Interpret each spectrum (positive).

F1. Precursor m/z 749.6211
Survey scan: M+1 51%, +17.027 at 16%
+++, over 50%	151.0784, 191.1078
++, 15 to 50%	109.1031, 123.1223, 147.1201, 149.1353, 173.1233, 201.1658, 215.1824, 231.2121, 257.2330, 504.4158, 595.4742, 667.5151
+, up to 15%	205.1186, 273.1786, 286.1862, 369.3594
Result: Tentative composition C53H81O2+. A better scan would help confirm this. Elutes at 328 s. Energy setting: 20.

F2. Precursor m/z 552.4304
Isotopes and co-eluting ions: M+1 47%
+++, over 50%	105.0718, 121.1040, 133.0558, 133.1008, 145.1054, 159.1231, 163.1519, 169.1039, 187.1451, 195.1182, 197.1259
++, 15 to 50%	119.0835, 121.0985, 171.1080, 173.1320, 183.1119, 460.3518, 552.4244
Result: Unknown. Elutes at 328 s. Energy setting: 20.

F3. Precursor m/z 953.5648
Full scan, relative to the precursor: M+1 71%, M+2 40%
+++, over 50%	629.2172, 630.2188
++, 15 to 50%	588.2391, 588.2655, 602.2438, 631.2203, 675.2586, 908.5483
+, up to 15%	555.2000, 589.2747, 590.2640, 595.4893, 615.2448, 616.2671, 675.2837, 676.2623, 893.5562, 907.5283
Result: Neutral losses: CH3NO to 908.5483, C2H6O to 907.5283. Elutes at 324 s. Energy setting: 20.

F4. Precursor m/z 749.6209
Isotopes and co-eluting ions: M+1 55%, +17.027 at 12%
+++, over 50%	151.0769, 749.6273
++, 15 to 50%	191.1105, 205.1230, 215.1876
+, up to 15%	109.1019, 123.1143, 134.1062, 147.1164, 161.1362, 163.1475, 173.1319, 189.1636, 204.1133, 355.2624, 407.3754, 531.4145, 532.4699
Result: Tentative composition C53H81O2+. A better scan would help confirm this. Estimated probability 0.81. Elutes at 327 s. Energy setting: 20.
Structure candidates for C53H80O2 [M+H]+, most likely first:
Plastoquinone, CC(C)=CCCC(C)=CCCC(C)=CCCC(C)=CCCC(C)=CCCC(C)=CCCC(C)=CCCC(C)=CCCC(C)=CCC1=CC(=O)C(C)=C(C)C1=O (0.31)
CC(C)=CCCC(C)=CCCC(C)=CCCC(C)=CCCC(C)=CCCC=C(C)CCC(C)=CCCC(C)=CCCC(C)=CCC1=CC(=O)C(C)=C(C)C1=O (0.06)
CC(C)=CCCC(C)=CCCC(C)=CCCC(C)=CCCC(C)=CCCC(C)=CCCC(C)=CCCC(C)=CCCC(C)=CCCC1=CC(=O)C=C(C)C1=O (0.04)
not listed (0.59)

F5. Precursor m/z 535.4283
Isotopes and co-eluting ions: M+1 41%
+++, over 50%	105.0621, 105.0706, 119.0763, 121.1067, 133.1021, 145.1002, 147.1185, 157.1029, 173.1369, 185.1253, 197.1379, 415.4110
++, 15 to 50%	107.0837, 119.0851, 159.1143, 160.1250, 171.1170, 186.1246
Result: Tentative composition C40H55+. A better scan would help confirm this. Much of the strong signal is not assigned to this ion. Elutes at 327 s. Energy setting: 20.

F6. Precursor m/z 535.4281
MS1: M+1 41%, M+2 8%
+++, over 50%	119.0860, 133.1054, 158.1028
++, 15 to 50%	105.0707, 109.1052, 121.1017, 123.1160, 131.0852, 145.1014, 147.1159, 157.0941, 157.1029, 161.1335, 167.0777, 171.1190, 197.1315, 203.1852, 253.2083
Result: Tentative composition C40H55+. A better scan would help confirm this. Much of the strong signal is not assigned to this ion. Elutes at 325 s. Energy setting: 20.

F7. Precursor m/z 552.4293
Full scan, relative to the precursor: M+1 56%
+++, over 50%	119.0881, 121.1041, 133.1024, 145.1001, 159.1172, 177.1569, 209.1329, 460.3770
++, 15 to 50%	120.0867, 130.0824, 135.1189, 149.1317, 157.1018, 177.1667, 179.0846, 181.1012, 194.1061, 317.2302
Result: Low-mass fragments fit 159.1172 C12H15+, 157.1018 C12H13+. Elutes at 326 s. Energy setting: 20.

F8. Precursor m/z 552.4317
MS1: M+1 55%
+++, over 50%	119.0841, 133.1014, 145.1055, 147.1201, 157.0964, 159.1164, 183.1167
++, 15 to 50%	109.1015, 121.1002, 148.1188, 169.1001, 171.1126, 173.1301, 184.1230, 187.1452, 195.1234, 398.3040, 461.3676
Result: Neutral losses: C3H9NO2 to 461.3676. Low-mass fragments fit 133.1014 C10H13+, 109.1015 C8H13+. Elutes at 327 s. Energy setting: 20.

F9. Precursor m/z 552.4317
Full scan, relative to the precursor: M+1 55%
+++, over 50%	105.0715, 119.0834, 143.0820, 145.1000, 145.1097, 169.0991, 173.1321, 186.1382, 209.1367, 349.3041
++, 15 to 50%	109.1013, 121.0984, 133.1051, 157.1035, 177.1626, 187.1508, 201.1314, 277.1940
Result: Low-mass fragments fit 109.1013 C8H13+. Elutes at 326 s. Energy setting: 20.

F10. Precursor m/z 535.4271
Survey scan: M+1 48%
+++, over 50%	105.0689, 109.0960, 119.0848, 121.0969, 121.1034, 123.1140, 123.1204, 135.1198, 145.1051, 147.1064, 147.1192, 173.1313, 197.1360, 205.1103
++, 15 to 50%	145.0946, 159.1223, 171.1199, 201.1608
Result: Tentative composition C40H55+. A better scan would help confirm this. Much of the strong signal is not assigned to this ion. Elutes at 328 s. Energy setting: 20.

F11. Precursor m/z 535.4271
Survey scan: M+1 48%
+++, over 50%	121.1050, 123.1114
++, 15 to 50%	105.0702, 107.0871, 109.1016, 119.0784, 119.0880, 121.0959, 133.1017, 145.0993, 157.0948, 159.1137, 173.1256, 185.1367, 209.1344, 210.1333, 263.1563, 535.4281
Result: Tentative composition C40H55+. A better scan would help confirm this. Much of the strong signal is not assigned to this ion. Elutes at 329 s. Energy setting: 20.

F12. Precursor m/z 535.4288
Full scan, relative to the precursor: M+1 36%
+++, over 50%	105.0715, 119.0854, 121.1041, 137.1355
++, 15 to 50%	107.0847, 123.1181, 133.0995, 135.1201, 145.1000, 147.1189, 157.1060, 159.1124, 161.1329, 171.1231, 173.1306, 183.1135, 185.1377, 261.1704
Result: Fragment formulas: 145.1000 C11H13+, 123.1181 C9H15+, 119.0854 C9H11+, 105.0715 C8H9+. Tentative composition C40H55+. Much of the strong signal is not assigned to this ion. Elutes at 324 s. Energy setting: 20.

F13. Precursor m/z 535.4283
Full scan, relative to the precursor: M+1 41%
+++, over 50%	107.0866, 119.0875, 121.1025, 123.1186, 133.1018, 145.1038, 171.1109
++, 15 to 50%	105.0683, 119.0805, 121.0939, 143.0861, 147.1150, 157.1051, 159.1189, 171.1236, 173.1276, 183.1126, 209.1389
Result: Tentative composition C40H55+. A better scan would help confirm this. Much of the strong signal is not assigned to this ion. Elutes at 326 s. Energy setting: 20.

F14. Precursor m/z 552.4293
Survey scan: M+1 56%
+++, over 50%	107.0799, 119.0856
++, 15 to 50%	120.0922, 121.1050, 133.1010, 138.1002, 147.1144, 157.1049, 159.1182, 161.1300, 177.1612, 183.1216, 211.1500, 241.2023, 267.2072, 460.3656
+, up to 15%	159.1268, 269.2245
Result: Low-mass fragments fit 119.0856 C9H11+, 107.0799 C3H11N2O2+. Elutes at 325 s. Energy setting: 20.

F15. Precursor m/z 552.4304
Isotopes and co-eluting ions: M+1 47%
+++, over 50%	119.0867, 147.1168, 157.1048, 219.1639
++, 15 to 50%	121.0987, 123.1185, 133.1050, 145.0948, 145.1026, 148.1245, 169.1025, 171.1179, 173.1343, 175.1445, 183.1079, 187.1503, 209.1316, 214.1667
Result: Unknown. Elutes at 328 s. Energy setting: 20.

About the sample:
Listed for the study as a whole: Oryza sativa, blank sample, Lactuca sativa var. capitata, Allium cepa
Mass spectrometer: Waters Xevo G2 Q-Tof
Run details: growth med: soil (promix and vermiculite); tissue: leaf, stem; organism: Lactuca sativa var. crispa
Title: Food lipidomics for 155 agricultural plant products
